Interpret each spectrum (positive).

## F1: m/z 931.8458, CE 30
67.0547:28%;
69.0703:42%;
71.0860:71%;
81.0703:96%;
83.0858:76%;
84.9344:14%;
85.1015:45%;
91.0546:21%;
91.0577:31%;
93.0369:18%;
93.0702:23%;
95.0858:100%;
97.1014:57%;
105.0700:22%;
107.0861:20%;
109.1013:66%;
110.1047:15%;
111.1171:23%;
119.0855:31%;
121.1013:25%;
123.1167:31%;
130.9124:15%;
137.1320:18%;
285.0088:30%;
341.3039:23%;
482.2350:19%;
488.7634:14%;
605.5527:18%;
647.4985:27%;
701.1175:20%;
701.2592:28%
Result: Best ion formula, uncertain: C58H111N2O6+. This ion alone may not settle the call. Confidence 0.69. The spectrum may be mixed. RT 20.7 min.
Annotated peaks: 67.0547: C5H7+ | 69.0703: C5H9+ | 71.0860: C5H11+ | 81.0703: C6H9+ | 83.0858: C6H11+ | 85.1015: C6H13+ | 91.0546: C7H7+ | 93.0702: C7H9+ | 95.0858: C7H11+ | 97.1014: C7H13+ | 105.0700: C8H9+ | 107.0861: C8H11+ | 109.1013: C8H13+ | 111.1171: C8H15+ | 119.0855: C9H11+ | 121.1013: C9H13+ | 123.1167: C9H15+ | 137.1320: C10H17+ | 605.5527: C39H73O4+

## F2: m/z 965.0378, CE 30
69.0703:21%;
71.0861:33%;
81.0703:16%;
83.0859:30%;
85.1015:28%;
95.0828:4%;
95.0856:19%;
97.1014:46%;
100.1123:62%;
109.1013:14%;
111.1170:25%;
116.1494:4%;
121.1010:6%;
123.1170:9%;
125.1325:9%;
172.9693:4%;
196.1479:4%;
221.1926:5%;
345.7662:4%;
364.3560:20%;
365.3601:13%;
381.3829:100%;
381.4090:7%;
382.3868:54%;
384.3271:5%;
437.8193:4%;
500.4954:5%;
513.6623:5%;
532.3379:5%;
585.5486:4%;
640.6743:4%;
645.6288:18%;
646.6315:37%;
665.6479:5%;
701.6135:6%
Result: Low-mass fragments fit 125.1325 C9H17+, 123.1170 C9H15+, 121.1010 C9H13+, 111.1170 C8H15+, 109.1013 C8H13+, 100.1123 C6H14N+, 97.1014 C7H13+, 95.0856 C7H11+, 85.1015 C6H13+, 83.0859 C6H11+, 81.0703 C6H9+, 71.0861 C5H11+, 69.0703 C5H9+. Formula: undetermined. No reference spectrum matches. The spectrum may be mixed. RT 20.6 min.

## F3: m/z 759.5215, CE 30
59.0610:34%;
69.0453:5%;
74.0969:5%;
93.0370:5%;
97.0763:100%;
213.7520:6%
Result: Low-mass fragments fit 97.0763 C5H9N2+, 69.0453 C3H5N2+. Formula: undetermined. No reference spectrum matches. RT 20.6 min.

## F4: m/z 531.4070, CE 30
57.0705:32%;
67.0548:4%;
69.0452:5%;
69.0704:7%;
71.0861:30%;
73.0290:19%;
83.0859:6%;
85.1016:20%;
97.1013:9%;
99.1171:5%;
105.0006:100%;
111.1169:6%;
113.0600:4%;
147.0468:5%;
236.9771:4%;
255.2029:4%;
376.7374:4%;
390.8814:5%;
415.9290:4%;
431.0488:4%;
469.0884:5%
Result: Likely CCCCCCCCCCCCOC(=O)CCSCCC(=O)OCCCCCCC(O)CCCCC or a close isomer (C30H58O5S, [M+H]+). Confidence 0.83. RT 20.6 min.
Chance of each structure for C30H58O5S [M+H]+: Didodecyl 3,3'-sulphinylbispropionate, CCCCCCCCCCCCOC(=O)CC[S+]([O-])CCC(=O)OCCCCCCCCCCCC 30% | CCCCCCCCCCCCOC(=O)CCSCCC(=O)OCCCCCCC(O)CCCCC 5% | CCCCCCCCCCCCOC(=O)CCSCC(O)C(=O)OCCCCCCCCCCCC 4% | CC(C)CCCCCCCCCOC(=O)CC[S+]([O-])CCC(=O)OCCCCCCCCCC(C)C (in silico) 3% | CCCCCCCCCCCCOC(=O)CCSCCC(=O)OCCCCCCCCCCCCO (in silico) 3% | none of these 55%
Annotated peaks: 57.0705: C4H9+ | 67.0548: C5H7+ | 69.0704: C5H9+ | 71.0861: C5H11+ | 73.0290: C3H5O2+ | 83.0859: C6H11+ | 85.1016: C6H13+ | 97.1013: C7H13+ | 99.1171: C7H15+ | 105.0006: C3H5O2S+ | 111.1169: C8H15+ | 113.0600: C6H9O2+ | 147.0468: C6H11O2S+

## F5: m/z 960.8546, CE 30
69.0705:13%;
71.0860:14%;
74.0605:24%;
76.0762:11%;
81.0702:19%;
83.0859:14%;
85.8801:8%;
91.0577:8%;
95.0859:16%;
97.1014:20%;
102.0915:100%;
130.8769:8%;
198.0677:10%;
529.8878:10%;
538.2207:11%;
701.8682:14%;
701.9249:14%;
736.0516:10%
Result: Low-mass fragments fit 102.0915 C5H12NO+, 97.1014 C7H13+, 95.0859 C7H11+, 83.0859 C6H11+, 81.0702 C6H9+, 76.0762 C3H10NO+, 74.0605 C3H8NO+, 71.0860 C5H11+. Formula: undetermined. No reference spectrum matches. RT 20.7 min.

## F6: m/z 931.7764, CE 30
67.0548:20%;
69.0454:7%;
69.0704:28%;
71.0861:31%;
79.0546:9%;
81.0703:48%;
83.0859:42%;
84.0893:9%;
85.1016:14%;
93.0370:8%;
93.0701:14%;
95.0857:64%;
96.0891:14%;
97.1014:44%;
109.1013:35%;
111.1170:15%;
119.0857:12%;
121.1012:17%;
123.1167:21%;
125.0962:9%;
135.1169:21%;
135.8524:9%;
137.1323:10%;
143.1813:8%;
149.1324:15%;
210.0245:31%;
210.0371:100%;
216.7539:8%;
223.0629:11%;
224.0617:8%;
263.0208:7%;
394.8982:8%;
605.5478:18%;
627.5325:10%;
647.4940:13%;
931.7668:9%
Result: Low-mass fragments fit 149.1324 C11H17+, 137.1323 C10H17+, 135.1169 C10H15+, 125.0962 C8H13O+, 123.1167 C9H15+, 121.1012 C9H13+, 119.0857 C9H11+, 111.1170 C8H15+, 109.1013 C8H13+, 97.1014 C7H13+, 95.0857 C7H11+, 93.0701 C7H9+, 85.1016 C6H13+, 83.0859 C6H11+, 81.0703 C6H9+, 79.0546 C6H7+, 71.0861 C5H11+, 69.0704 C5H9+, 67.0548 C5H7+. Formula: undetermined. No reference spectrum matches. RT 20.7 min.

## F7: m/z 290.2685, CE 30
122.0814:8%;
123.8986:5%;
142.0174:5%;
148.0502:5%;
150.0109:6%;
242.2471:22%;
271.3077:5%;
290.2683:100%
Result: Best ion formula, uncertain: C16H36NO3+. RT 20.6 min.

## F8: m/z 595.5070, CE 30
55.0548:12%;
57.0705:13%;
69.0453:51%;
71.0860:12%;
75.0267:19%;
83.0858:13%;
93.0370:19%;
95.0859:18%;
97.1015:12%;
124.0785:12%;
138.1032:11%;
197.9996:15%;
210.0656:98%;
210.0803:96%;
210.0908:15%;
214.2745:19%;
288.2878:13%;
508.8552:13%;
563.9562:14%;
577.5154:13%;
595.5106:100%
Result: Low-mass fragments fit 138.1032 C7H12N3+, 97.1015 C7H13+, 95.0859 C7H11+, 83.0858 C6H11+, 71.0860 C5H11+, 69.0453 C3H5N2+, 55.0548 C4H7+. Formula: undetermined. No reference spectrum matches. RT 20.6 min.

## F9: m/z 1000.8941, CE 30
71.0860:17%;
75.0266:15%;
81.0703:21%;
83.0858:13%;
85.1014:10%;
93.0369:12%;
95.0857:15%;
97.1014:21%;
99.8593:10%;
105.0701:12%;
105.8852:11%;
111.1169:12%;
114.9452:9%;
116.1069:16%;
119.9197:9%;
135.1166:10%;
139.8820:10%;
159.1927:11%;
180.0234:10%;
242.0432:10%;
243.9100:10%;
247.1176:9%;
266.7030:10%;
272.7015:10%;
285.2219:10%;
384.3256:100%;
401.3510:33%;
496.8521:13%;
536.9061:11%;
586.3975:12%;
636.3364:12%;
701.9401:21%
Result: Low-mass fragments fit 135.1166 C10H15+, 116.1069 C6H14NO+, 111.1169 C8H15+, 105.0701 C8H9+, 97.1014 C7H13+, 95.0857 C7H11+, 85.1014 C6H13+, 83.0858 C6H11+, 81.0703 C6H9+, 71.0860 C5H11+. Formula: undetermined. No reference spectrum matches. RT 20.7 min.

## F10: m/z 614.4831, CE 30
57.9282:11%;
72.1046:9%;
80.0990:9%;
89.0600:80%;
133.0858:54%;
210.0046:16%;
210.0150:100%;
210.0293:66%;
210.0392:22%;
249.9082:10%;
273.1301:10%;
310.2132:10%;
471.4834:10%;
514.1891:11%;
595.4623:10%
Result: Best ion formula, uncertain: C31H68NO10+. RT 20.7 min.

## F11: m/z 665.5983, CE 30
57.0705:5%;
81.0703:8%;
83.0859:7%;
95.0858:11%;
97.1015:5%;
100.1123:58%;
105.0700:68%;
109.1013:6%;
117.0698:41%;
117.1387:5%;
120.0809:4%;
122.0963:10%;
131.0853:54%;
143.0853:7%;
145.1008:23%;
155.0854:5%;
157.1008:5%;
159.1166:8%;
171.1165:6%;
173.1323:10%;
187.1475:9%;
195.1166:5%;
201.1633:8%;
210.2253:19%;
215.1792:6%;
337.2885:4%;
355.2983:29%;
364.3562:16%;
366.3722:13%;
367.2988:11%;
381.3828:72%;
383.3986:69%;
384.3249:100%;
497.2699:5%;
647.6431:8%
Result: Low-mass fragments fit 173.1323 C13H17+, 171.1165 C13H15+, 159.1166 C12H15+, 155.0854 C12H11+, 145.1008 C11H13+, 143.0853 C11H11+, 131.0853 C10H11+, 122.0963 C8H12N+, 117.1387 C6H17N2+, 117.0698 C9H9+, 109.1013 C8H13+, 105.0700 C8H9+, 100.1123 C6H14N+, 97.1015 C7H13+, 95.0858 C7H11+, 83.0859 C6H11+, 81.0703 C6H9+. Formula: undetermined. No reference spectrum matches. The spectrum may be mixed. RT 20.6 min.

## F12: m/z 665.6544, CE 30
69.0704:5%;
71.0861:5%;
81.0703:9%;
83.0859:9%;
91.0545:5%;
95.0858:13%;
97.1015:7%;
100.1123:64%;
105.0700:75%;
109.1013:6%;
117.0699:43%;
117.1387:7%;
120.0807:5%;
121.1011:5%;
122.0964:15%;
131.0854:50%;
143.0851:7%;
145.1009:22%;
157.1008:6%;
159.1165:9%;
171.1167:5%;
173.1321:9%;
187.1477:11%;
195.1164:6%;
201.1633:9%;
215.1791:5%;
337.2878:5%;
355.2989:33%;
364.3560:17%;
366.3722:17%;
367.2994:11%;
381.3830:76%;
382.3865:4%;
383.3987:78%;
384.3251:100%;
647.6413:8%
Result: C42H85N2O3+; most likely C42H84N2O3 as [M+H]+. No structure assigned. Confidence 0.78. RT 20.6 min.
Chance of each structure for C42H84N2O3 [M+H]+: CCCCCCCCCCCCCCCCCC(=O)NCCCCCCNC(=O)CCCCCCCCCCC(O)CCCCCC (in silico) 11% | none of these 89%
Annotated peaks: 69.0704: C5H9+ | 71.0861: C5H11+ | 81.0703: C6H9+ | 83.0859: C6H11+ | 91.0545: C7H7+ | 95.0858: C7H11+ | 97.1015: C7H13+ | 100.1123: C6H14N+ | 105.0700: C8H9+ | 109.1013: C8H13+ | 117.0699: C9H9+ | 117.1387: C6H17N2+ | 120.0807: C8H10N+ | 121.1011: C9H13+ | 122.0964: C8H12N+ | 131.0854: C10H11+ | 143.0851: C11H11+ | 145.1009: C11H13+ | 157.1008: C12H13+ | 159.1165: C12H15+ | 171.1167: C13H15+ | 173.1321: C13H17+ | 187.1477: C14H19+ | 201.1633: C15H21+ | 215.1791: C16H23+ | 355.2989: C25H39O+

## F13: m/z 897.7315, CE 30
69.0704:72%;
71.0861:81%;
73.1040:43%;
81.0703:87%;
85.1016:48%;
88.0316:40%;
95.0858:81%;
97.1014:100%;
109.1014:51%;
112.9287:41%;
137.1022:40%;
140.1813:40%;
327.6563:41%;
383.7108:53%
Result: Best ion formula, uncertain: C55H102KO6+. RT 20.6 min.
Annotated peaks: 69.0704: C5H9+ | 71.0861: C5H11+ | 81.0703: C6H9+ | 85.1016: C6H13+ | 88.0316: C7H4+• | 95.0858: C7H11+ | 97.1014: C7H13+ | 109.1014: C8H13+

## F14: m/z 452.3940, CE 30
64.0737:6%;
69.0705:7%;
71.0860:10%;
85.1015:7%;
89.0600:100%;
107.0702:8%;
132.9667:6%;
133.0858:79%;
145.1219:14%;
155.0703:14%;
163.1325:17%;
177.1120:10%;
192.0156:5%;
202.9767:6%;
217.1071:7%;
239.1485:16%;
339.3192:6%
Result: C24H54NO6+; most likely C24H50O6 as [M+NH4]+. No structure assigned. Confidence 0.78. RT 20.7 min.
Chance of each structure for C24H50O6 [M+NH4]+: CCCCCCCCCCCCCCOCCOCCOCCOCCOCCO 16% | CCCCCCCCCCOCCOCCOCCOCCOCCOCCCC 9% | none of these 75%
Annotated peaks: 69.0705: C5H9+ | 71.0860: C5H11+ | 85.1015: C6H13+ | 107.0702: C4H11O3+ | 145.1219: C8H17O2+ | 155.0703: C8H11O3+ | 163.1325: C8H19O3+ | 239.1485: C10H23O6+

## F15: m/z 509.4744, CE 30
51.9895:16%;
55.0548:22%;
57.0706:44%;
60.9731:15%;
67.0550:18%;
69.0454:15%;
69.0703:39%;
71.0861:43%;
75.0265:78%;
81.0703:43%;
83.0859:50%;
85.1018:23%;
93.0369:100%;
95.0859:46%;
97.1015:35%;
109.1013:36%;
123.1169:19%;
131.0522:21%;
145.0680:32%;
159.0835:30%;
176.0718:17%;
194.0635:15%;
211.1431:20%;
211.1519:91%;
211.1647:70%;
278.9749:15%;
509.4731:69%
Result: Low-mass fragments fit 123.1169 C9H15+, 109.1013 C8H13+, 97.1015 C7H13+, 95.0859 C7H11+, 85.1018 C6H13+, 83.0859 C6H11+, 81.0703 C6H9+, 71.0861 C5H11+, 69.0703 C5H9+. Ranked ion formulas (unconfirmed): C33H65OS+ 0.31. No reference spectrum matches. RT 20.7 min.

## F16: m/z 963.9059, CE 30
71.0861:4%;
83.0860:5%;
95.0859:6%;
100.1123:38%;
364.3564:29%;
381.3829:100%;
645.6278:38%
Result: Low-mass fragments fit 100.1123 C6H14N+, 95.0859 C7H11+, 83.0860 C6H11+. Formula: undetermined. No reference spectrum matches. RT 20.6 min.

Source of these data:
Mass spectrometer: Thermo Q Exactive HF-X Orbitrap
Run type: pooled QC
Method: reversed phase C30, polarity switching
Sample metadata: sample source: Plasma VLDL Fraction; sec fraction: QC Pool; chromatography: Reversed phase; Thermo Accucore C30 (150 x 2.1 mm, 2.6 µm); material: Blood (plasma)
Data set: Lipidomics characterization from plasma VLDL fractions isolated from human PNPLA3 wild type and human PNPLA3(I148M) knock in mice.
